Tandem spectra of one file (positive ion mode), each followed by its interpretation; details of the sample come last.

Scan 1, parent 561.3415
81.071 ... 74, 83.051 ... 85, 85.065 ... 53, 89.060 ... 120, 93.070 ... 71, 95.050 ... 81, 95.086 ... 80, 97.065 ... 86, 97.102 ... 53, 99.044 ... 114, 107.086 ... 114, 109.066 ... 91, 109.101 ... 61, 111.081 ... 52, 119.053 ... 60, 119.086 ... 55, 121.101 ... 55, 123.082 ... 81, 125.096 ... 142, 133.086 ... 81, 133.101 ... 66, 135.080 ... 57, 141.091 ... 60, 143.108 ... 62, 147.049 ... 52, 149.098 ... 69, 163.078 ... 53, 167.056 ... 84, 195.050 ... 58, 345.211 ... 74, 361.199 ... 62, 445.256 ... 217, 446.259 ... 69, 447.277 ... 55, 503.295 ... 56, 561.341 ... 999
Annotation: Likely formula C30H50O8 ([M+Na]+, ion C30H50NaO8+). Confidence 0.78. Retention time: 4.1 min.
Assigned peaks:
81.071 C6H9+
85.065 C5H9O+
93.070 C7H9+
95.050 C6H7O+
95.086 C7H11+
97.065 C6H9O+
97.102 C7H13+
99.044 C5H7O2+
107.086 C8H11+
109.101 C8H13+
111.081 C7H11O+
119.086 C9H11+
121.101 C9H13+
125.096 C8H13O+
133.101 C10H13+
135.080 C9H11O+
141.091 C8H13O2+
167.056 C5H11O6+
195.050 C6H11O7+
361.199 C19H30NaO5+
445.256 C24H38NaO6+ loss of C6H12O2
561.341 precursor

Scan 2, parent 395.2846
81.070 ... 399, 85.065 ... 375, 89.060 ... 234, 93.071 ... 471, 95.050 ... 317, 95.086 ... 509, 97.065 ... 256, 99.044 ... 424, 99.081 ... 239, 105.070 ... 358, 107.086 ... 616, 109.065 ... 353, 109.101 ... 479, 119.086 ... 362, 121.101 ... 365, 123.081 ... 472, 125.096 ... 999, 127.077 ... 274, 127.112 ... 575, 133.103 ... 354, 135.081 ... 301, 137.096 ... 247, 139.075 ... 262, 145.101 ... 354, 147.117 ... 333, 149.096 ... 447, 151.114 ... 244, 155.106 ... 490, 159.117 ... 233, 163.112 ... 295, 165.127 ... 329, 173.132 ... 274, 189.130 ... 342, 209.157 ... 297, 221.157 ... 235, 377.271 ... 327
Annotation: By mass alone: 173.132 C13H17+, 165.127 C11H17O+, 163.112 C11H15O+, 159.117 C12H15+, 155.106 C9H15O2+, 149.096 C10H13O+, 147.117 C11H15+, 145.101 C11H13+, 137.096 C9H13O+, 135.081 C9H11O+, 127.112 C8H15O+, 125.096 C8H13O+, 121.101 C9H13+, 119.086 C9H11+, 109.101 C8H13+, 109.065 C7H9O+, 107.086 C8H11+, 105.070 C8H9+, 99.081 C6H11O+, 99.044 C5H7O2+, 97.065 C6H9O+, 95.086 C7H11+, 95.050 C6H7O+, 89.060 C4H9O2+, 85.065 C5H9O+, 81.070 C6H9+. Retention time: 4.1 min.

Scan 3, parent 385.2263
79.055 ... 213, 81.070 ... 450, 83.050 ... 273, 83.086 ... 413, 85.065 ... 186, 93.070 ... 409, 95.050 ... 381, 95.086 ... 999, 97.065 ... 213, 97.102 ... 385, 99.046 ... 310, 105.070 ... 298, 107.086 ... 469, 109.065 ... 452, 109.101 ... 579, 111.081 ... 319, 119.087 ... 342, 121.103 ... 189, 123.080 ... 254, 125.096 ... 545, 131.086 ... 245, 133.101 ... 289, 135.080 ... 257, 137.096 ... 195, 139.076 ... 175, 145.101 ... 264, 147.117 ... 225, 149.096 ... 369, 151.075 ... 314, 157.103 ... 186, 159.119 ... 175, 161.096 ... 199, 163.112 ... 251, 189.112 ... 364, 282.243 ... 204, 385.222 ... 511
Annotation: By mass alone: 163.112 C11H15O+, 149.096 C10H13O+, 147.117 C11H15+, 145.101 C11H13+, 137.096 C9H13O+, 135.080 C9H11O+, 133.101 C10H13+, 131.086 C10H11+, 125.096 C8H13O+, 111.081 C7H11O+, 109.101 C8H13+, 109.065 C7H9O+, 107.086 C8H11+, 105.070 C8H9+, 97.102 C7H13+, 97.065 C6H9O+, 95.086 C7H11+, 95.050 C6H7O+, 93.070 C7H9+, 85.065 C5H9O+, 83.086 C6H11+, 83.050 C5H7O+, 81.070 C6H9+, 79.055 C6H7+. Retention time: 4.1 min.

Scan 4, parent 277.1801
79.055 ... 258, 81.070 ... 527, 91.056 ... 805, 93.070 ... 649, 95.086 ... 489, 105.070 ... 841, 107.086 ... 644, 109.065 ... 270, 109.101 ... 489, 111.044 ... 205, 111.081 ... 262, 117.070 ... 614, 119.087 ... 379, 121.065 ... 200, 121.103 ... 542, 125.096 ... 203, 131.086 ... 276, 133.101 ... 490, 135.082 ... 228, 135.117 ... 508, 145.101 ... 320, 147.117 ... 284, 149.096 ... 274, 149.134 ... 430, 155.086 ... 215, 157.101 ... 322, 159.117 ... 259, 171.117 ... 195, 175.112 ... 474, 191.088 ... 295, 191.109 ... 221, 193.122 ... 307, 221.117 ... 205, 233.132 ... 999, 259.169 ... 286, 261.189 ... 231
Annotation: Composition C17H25O3+; not identified further. Confidence 1.00. Retention time: 4.1 min.
Assigned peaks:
79.055 C6H7+ loss of C11H18O3
81.070 C6H9+ loss of C11H16O3
93.070 C7H9+ loss of C10H16O3
95.086 C7H11+ loss of C10H14O3
105.070 C8H9+ loss of C9H16O3
107.086 C8H11+ loss of C9H14O3
109.065 C7H9O+ loss of C10H16O2
109.101 C8H13+ loss of C9H12O3
111.044 C6H7O2+ loss of C11H18O
111.081 C7H11O+ loss of C10H14O2
117.070 C9H9+ loss of C8H16O3
121.065 C8H9O+ loss of C9H16O2
125.096 C8H13O+ loss of C9H12O2
131.086 C10H11+ loss of C7H14O3
133.101 C10H13+ loss of C7H12O3
135.117 C10H15+ loss of C7H10O3
145.101 C11H13+ loss of C6H12O3
147.117 C11H15+ loss of C6H10O3
149.096 C10H13O+ loss of C7H12O2
157.101 C12H13+ loss of C5H12O3
159.117 C12H15+ loss of C5H10O3
171.117 C13H15+ loss of C4H10O3
175.112 C12H15O+ loss of C5H10O2
193.122 C12H17O2+ loss of C5H8O
221.117 C13H17O3+ loss of C4H8
259.169 C17H23O2+ loss of H2O

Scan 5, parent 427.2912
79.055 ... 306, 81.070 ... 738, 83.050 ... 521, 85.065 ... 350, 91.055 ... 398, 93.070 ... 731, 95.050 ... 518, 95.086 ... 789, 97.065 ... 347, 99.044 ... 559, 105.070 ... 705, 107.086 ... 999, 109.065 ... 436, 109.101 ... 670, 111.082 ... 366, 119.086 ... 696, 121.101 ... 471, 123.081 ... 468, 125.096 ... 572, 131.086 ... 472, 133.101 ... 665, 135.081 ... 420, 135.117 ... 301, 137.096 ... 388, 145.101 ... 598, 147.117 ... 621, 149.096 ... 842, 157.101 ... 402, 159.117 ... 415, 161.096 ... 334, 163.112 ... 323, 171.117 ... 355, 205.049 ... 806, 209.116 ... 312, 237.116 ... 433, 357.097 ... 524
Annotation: By mass alone: 171.117 C13H15+, 163.112 C11H15O+, 159.117 C12H15+, 157.101 C12H13+, 149.096 C10H13O+, 147.117 C11H15+, 145.101 C11H13+, 137.096 C9H13O+, 135.117 C10H15+, 135.081 C9H11O+, 133.101 C10H13+, 131.086 C10H11+, 125.096 C8H13O+, 121.101 C9H13+, 119.086 C9H11+, 109.101 C8H13+, 109.065 C7H9O+, 107.086 C8H11+, 105.070 C8H9+, 99.044 C5H7O2+, 97.065 C6H9O+, 95.086 C7H11+, 95.050 C6H7O+, 93.070 C7H9+, 91.055 C7H7+, 85.065 C5H9O+, 83.050 C5H7O+, 81.070 C6H9+, 79.055 C6H7+. Retention time: 4.2 min.

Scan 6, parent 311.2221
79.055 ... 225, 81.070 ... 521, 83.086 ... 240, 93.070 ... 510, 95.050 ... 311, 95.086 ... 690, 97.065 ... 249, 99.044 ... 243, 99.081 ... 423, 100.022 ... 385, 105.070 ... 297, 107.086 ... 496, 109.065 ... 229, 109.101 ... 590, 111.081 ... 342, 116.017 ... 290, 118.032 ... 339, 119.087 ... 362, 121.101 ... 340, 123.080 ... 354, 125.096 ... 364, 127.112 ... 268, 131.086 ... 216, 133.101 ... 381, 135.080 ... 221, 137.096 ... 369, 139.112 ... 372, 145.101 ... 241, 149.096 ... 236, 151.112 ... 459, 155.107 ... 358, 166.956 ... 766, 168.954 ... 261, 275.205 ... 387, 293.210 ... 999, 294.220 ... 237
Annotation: Ion formula probably C18H31O4+. Confidence 0.59. Retention time: 4.2 min.
Assigned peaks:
79.055 C6H7+
81.070 C6H9+
83.086 C6H11+
93.070 C7H9+
95.050 C6H7O+
95.086 C7H11+
97.065 C6H9O+
99.044 C5H7O2+
99.081 C6H11O+
105.070 C8H9+
107.086 C8H11+
109.065 C7H9O+
109.101 C8H13+
111.081 C7H11O+
121.101 C9H13+ loss of C9H18O4
125.096 C8H13O+ loss of C10H18O3
127.112 C8H15O+ loss of C10H16O3
131.086 C10H11+ loss of C8H20O4
133.101 C10H13+ loss of C8H18O4
135.080 C9H11O+ loss of C9H20O3
137.096 C9H13O+ loss of C9H18O3
139.112 C9H15O+ loss of C9H16O3
145.101 C11H13+ loss of C7H18O4
149.096 C10H13O+ loss of C8H18O3
151.112 C10H15O+ loss of C8H16O3
155.107 C9H15O2+ loss of C9H16O2
293.210 C18H29O3+ loss of H2O
294.220 C18H30O3+•

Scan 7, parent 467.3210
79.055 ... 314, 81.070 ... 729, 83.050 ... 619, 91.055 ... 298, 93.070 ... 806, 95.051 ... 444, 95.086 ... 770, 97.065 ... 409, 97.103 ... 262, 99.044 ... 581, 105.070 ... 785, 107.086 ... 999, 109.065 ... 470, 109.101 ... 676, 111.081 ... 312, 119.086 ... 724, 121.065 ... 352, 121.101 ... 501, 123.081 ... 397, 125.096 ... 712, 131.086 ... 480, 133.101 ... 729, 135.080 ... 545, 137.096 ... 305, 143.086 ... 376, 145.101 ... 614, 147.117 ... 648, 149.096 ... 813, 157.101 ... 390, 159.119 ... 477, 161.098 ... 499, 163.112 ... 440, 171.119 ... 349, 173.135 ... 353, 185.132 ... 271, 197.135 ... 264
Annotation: Candidate ion formulas, none certain: C23H47O9+ (91% of fragment height). If right, neutral C23H46O9, [M+H]+. Assuming C23H47O9+: assigned ions: 185.132 C14H17+, 163.112 C11H15O+, 157.101 C12H13+, 149.096 C10H13O+, 147.117 C11H15+, 145.101 C11H13+, 143.086 C11H11+, 137.096 C9H13O+, 135.080 C9H11O+, 133.101 C10H13+, 131.086 C10H11+, 125.096 C8H13O+, 121.101 C9H13+, 121.065 C8H9O+, 119.086 C9H11+, 111.081 C7H11O+, 109.101 C8H13+, 109.065 C7H9O+, 107.086 C8H11+, 105.070 C8H9+, 99.044 C5H7O2+, 97.065 C6H9O+, 95.086 C7H11+, 93.070 C7H9+, 91.055 C7H7+, 83.050 C5H7O+, 81.070 C6H9+, 79.055 C6H7+. Retention time: 4.2 min.

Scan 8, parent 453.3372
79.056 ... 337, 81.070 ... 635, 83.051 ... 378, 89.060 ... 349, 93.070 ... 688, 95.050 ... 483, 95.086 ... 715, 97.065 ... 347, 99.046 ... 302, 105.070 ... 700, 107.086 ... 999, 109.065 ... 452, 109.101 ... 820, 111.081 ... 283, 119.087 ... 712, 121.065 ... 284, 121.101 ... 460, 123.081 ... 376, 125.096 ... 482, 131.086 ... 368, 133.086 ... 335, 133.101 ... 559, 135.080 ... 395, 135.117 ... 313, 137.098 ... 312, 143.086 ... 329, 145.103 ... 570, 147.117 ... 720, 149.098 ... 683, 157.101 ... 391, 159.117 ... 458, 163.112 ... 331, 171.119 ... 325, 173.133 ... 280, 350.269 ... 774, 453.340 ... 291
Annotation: Likely formula C30H44O3 ([M+H]+, ion C30H45O3+). Likely class: Prenol lipids. Confidence 0.83. Retention time: 4.2 min.
Assigned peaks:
81.070 C6H9+
93.070 C7H9+
95.050 C6H7O+
95.086 C7H11+
97.065 C6H9O+
105.070 C8H9+
107.086 C8H11+
109.065 C7H9O+
109.101 C8H13+
111.081 C7H11O+
121.065 C8H9O+
121.101 C9H13+
125.096 C8H13O+
131.086 C10H11+
133.101 C10H13+
135.080 C9H11O+
135.117 C10H15+
143.086 C11H11+
147.117 C11H15+
157.101 C12H13+
159.117 C12H15+
163.112 C11H15O+
173.133 C13H17+
453.340 precursor

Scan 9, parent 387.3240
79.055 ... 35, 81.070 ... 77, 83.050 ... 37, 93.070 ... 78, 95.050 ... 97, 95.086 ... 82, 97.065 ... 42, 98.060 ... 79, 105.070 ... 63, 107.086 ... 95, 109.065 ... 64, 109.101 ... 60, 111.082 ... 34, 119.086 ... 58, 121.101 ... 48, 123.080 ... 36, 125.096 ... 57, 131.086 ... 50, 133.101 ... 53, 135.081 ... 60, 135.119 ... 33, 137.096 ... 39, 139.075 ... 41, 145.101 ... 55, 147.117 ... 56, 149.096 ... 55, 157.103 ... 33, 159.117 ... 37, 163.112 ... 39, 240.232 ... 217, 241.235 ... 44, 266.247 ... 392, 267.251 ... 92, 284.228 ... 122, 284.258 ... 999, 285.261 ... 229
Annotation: By mass alone: 149.096 C10H13O+, 147.117 C11H15+, 145.101 C11H13+, 135.081 C9H11O+, 133.101 C10H13+, 125.096 C8H13O+, 119.086 C9H11+, 109.101 C8H13+, 109.065 C7H9O+, 107.086 C8H11+, 105.070 C8H9+, 98.060 C5H8NO+, 95.086 C7H11+, 95.050 C6H7O+, 93.070 C7H9+, 81.070 C6H9+. Retention time: 4.2 min.

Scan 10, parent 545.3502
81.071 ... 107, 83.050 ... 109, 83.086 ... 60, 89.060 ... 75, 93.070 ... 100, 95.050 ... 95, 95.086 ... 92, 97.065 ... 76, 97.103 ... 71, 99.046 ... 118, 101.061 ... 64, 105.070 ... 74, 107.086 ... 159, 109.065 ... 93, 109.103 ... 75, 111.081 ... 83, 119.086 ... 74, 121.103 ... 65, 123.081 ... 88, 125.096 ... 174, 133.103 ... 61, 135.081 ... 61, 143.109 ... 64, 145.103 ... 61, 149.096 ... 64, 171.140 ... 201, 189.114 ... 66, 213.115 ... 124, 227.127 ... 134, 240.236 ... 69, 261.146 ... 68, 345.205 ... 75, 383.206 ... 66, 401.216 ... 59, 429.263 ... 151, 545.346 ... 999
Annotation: By mass alone: 149.096 C10H13O+, 135.081 C9H11O+, 125.096 C8H13O+, 119.086 C9H11+, 111.081 C7H11O+, 109.065 C7H9O+, 107.086 C8H11+, 105.070 C8H9+, 97.065 C6H9O+, 95.086 C7H11+, 95.050 C6H7O+, 93.070 C7H9+, 89.060 C4H9O2+, 83.086 C6H11+, 83.050 C5H7O+, 81.071 C6H9+. Retention time: 4.3 min.

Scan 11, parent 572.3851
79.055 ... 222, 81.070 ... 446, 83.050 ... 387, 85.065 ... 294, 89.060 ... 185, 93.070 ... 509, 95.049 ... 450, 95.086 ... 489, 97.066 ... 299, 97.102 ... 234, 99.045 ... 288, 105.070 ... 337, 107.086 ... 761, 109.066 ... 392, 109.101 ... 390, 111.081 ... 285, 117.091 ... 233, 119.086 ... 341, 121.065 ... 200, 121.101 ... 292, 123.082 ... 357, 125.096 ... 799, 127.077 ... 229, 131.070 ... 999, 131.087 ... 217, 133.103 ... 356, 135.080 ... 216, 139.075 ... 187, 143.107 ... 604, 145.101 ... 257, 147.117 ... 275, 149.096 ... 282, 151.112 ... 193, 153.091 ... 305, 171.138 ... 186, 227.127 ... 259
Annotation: By mass alone: 171.138 C10H19O2+, 151.112 C10H15O+, 149.096 C10H13O+, 147.117 C11H15+, 145.101 C11H13+, 143.107 C8H15O2+, 135.080 C9H11O+, 131.070 C6H11O3+, 125.096 C8H13O+, 121.101 C9H13+, 121.065 C8H9O+, 119.086 C9H11+, 117.091 C6H13O2+, 111.081 C7H11O+, 109.101 C8H13+, 107.086 C8H11+, 105.070 C8H9+, 97.102 C7H13+, 95.086 C7H11+, 95.049 C6H7O+, 93.070 C7H9+, 89.060 C4H9O2+, 85.065 C5H9O+, 83.050 C5H7O+, 81.070 C6H9+. Retention time: 4.3 min.

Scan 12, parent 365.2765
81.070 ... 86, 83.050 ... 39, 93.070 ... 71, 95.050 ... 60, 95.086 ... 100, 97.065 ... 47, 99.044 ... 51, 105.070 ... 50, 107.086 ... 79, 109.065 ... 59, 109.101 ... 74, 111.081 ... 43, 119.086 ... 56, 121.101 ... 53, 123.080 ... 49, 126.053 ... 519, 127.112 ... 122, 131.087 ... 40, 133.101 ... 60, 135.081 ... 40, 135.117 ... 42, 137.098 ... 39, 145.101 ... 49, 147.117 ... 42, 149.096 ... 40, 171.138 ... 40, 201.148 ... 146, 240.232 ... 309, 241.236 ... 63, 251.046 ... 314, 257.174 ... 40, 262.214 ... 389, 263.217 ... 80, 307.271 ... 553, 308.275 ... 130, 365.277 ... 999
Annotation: [M+Na]+ of C19H38N2O3; probably Lauramidopropyl betaine, CCCCCCCCCCCC(=O)NCCC[N+](C)(C)CC(=O)[O-] or a near isomer. This ion alone may not settle the call. Confidence 0.73. Retention time: 4.4 min.
Assigned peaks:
81.070 C6H9+
93.070 C7H9+
95.050 C6H7O+
95.086 C7H11+
97.065 C6H9O+
99.044 C5H7O2+
105.070 C8H9+
107.086 C8H11+
109.065 C7H9O+
109.101 C8H13+
111.081 C7H11O+
119.086 C9H11+
121.101 C9H13+
126.053 C4H9NNaO2+
127.112 C8H15O+
133.101 C10H13+
135.081 C9H11O+
135.117 C10H15+
145.101 C11H13+
147.117 C11H15+
149.096 C10H13O+
171.138 C10H19O2+ loss of C9H19N2NaO
201.148 C11H21O3+ loss of C8H17N2Na
240.232 C15H30NO+ loss of C4H8NNaO2
262.214 C15H29NNaO+ loss of C4H9NO2
307.271 C17H36N2NaO+ loss of C2H2O2
365.277 precursor

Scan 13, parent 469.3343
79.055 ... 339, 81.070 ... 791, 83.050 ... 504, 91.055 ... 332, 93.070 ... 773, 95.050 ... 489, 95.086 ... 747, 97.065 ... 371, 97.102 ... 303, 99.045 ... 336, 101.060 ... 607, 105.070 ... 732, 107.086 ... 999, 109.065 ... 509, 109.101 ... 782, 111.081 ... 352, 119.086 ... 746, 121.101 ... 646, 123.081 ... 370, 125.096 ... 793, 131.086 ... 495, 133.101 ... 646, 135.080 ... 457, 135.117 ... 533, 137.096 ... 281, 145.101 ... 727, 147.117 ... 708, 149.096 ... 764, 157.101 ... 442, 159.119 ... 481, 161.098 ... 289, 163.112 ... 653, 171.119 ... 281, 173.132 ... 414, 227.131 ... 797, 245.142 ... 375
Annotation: By mass alone: 173.132 C13H17+, 163.112 C11H15O+, 157.101 C12H13+, 149.096 C10H13O+, 147.117 C11H15+, 145.101 C11H13+, 137.096 C9H13O+, 135.117 C10H15+, 135.080 C9H11O+, 133.101 C10H13+, 131.086 C10H11+, 125.096 C8H13O+, 121.101 C9H13+, 119.086 C9H11+, 111.081 C7H11O+, 109.101 C8H13+, 109.065 C7H9O+, 107.086 C8H11+, 105.070 C8H9+, 101.060 C5H9O2+, 97.102 C7H13+, 97.065 C6H9O+, 95.086 C7H11+, 95.050 C6H7O+, 93.070 C7H9+, 91.055 C7H7+, 83.050 C5H7O+, 81.070 C6H9+, 79.055 C6H7+. Retention time: 4.4 min.

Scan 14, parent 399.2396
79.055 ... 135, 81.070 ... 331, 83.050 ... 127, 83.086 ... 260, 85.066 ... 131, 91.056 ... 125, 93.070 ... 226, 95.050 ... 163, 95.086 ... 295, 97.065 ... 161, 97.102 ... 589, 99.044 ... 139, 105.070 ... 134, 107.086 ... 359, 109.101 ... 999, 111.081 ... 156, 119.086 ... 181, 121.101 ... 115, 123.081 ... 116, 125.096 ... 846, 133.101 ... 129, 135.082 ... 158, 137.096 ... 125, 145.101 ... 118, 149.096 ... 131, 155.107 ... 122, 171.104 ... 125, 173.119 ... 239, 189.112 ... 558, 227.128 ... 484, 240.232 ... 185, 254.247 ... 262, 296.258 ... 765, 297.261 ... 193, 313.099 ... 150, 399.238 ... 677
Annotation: Likely formula C21H34O7 ([M+H]+, ion C21H35O7+). Confidence 0.70. Retention time: 4.4 min.
Assigned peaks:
79.055 C6H7+
81.070 C6H9+
83.050 C5H7O+
83.086 C6H11+
93.070 C7H9+
95.050 C6H7O+
95.086 C7H11+
97.065 C6H9O+
97.102 C7H13+
99.044 C5H7O2+
105.070 C8H9+
107.086 C8H11+
109.101 C8H13+
111.081 C7H11O+
119.086 C9H11+
121.101 C9H13+
125.096 C8H13O+
133.101 C10H13+
137.096 C9H13O+
145.101 C11H13+
149.096 C10H13O+
155.107 C9H15O2+
189.112 C9H17O4+
227.128 C12H19O4+ loss of C9H16O3
399.238 precursor

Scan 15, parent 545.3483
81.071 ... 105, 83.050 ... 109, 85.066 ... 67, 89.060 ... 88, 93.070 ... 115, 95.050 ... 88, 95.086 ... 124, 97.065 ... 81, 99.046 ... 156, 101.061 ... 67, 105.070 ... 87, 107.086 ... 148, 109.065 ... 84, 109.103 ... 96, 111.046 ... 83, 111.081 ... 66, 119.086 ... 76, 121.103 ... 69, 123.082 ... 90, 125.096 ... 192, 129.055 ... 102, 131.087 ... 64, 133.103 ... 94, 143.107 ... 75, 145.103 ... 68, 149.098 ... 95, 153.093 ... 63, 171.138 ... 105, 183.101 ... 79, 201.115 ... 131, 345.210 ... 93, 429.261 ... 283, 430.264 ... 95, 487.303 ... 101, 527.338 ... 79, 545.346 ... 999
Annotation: Neutral losses: H2O to 527.338. By mass alone: 171.138 C10H19O2+, 143.107 C8H15O2+, 129.055 C6H9O3+, 125.096 C8H13O+, 119.086 C9H11+, 111.081 C7H11O+, 109.065 C7H9O+, 107.086 C8H11+, 105.070 C8H9+, 97.065 C6H9O+, 95.086 C7H11+, 95.050 C6H7O+, 93.070 C7H9+, 89.060 C4H9O2+, 83.050 C5H7O+. Retention time: 4.4 min.

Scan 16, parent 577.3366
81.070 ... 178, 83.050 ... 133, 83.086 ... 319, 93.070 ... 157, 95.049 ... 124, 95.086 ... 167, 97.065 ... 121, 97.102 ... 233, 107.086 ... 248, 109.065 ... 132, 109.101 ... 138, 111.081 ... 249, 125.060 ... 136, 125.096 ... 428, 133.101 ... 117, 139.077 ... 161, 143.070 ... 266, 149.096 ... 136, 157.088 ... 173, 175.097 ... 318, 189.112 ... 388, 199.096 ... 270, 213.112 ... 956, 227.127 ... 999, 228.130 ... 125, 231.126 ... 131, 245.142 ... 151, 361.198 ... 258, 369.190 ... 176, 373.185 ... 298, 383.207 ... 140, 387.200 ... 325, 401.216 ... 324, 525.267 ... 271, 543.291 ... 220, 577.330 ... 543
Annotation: Candidate ion formulas, none certain: C32H49O9+ (83% of fragment height). Assuming C32H49O9+: assigned ions: 401.216 C20H33O8+, 387.200 C19H31O8+, 383.207 C20H31O7+, 373.185 C18H29O8+, 369.190 C19H29O7+, 227.127 C12H19O4+, 213.112 C11H17O4+, 199.096 C10H15O4+, 189.112 C9H17O4+, 175.097 C8H15O4+, 149.096 C10H13O+, 143.070 C7H11O3+, 133.101 C10H13+, 125.096 C8H13O+, 125.060 C7H9O2+, 111.081 C7H11O+, 109.101 C8H13+, 109.065 C7H9O+, 107.086 C8H11+, 97.102 C7H13+, 97.065 C6H9O+, 95.086 C7H11+, 95.049 C6H7O+, 93.070 C7H9+, 83.086 C6H11+, 83.050 C5H7O+, 81.070 C6H9+. Retention time: 4.4 min.

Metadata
Listed for the study as a whole: Homo sapiens, environmental samples
MS platform: Orbitrap (Q-Exactive)
Study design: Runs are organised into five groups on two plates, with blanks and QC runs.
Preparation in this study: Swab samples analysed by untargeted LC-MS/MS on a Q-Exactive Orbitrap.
This injection: material: swab
